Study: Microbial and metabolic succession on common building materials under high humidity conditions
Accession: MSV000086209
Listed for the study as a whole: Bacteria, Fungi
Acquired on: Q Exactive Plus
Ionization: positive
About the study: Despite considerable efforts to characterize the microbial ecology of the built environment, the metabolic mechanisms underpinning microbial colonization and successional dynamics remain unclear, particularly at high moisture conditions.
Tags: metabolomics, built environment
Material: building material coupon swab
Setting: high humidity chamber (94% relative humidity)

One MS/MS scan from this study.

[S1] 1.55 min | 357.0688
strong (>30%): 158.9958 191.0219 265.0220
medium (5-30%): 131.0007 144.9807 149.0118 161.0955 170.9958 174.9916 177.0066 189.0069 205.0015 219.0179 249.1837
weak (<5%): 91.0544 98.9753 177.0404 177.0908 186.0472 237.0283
Reads as metal adduct ion. A better scan would help confirm this. Confidence 0.74.
